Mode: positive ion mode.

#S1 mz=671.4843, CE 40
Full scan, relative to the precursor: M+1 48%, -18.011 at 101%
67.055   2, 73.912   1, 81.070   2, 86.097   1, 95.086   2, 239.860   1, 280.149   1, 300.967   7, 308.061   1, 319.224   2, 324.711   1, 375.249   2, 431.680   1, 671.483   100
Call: By mass alone: 95.086 C7H11+, 86.097 C5H12N+, 81.070 C6H9+, 67.055 C5H7+. Elutes at 10.2 min.

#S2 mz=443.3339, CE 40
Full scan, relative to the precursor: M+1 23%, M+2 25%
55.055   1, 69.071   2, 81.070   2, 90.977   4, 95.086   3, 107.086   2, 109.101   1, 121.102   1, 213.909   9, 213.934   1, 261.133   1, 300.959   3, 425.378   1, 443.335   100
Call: Tentative composition C29H45O3+. What was isolated is the M+2 isotope of that ion. Elutes at 10.1 min.

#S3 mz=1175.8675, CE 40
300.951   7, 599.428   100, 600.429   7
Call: Tentative composition C70H120NaO12+. Another ion of the same compound would help confirm this. Some main peaks are unassigned, so the spectrum may be mixed. Elutes at 10.2 min.

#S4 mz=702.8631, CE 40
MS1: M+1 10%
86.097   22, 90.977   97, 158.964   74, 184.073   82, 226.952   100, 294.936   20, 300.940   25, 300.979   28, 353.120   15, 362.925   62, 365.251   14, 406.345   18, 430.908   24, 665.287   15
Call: Likely salt cluster ion: C10O10F15Na6+. This scan alone may not settle the call. Elutes at 10.2 min.

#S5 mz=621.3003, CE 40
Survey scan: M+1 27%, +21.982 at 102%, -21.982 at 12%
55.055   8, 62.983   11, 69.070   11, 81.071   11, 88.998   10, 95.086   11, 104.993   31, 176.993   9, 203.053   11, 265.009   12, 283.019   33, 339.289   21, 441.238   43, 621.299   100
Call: C27H51NaO12P+; most likely C27H51O12P as [M+Na]+. No structure assigned. Class: Glycerophospholipids. Elutes at 10.2 min.
Peak formulas, by exact mass: 55.055 = C4H7+ | 69.070 = C5H9+ | 81.071 = C6H9+ | 95.086 = C7H11+ | 176.993 = C3H7NaO5P+ | 203.053 = C6H12NaO6+ | 265.009 = C6H11NaO8P+ | 283.019 = C6H13NaO9P+ | 441.238 = C21H39NaO6P+ | 621.299 = precursor

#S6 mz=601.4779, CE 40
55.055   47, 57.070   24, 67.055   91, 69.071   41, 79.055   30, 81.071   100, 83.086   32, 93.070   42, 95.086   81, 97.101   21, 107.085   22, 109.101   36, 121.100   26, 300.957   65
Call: Tentative composition C36H66NaO5+. The spectrum may be mixed. Elutes at 10.2 min.
Peak formulas, by exact mass: 55.055 = C4H7+ | 57.070 = C4H9+ | 67.055 = C5H7+ | 69.071 = C5H9+ | 79.055 = C6H7+ | 81.071 = C6H9+ | 83.086 = C6H11+ | 93.070 = C7H9+ | 95.086 = C7H11+ | 97.101 = C7H13+ | 107.085 = C8H11+ | 109.101 = C8H13+

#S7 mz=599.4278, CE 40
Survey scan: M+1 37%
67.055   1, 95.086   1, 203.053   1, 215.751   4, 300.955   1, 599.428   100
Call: Tentative composition C35H60NaO6+. Elutes at 10.1 min.

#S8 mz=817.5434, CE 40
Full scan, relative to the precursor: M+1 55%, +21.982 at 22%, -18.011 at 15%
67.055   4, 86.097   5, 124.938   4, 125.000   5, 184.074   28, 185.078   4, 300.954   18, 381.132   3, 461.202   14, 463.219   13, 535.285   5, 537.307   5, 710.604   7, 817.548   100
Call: By mass alone: 86.097 C5H12N+, 67.055 C5H7+. Elutes at 10.1 min.

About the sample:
Organism or sample type: Triticum aestivum
Mass spectrometer: Thermo Q Exactive HF-X Orbitrap
Sample: extract: 80% methanol; method: positive polarity, C18; strain: Zhengmai 7698; material: grain; chromatography: Reversed phase; Thermo Hypersil GOLD C18 (100 x 2.1mm, 1.9um); sample source: wheat grains
Dataset: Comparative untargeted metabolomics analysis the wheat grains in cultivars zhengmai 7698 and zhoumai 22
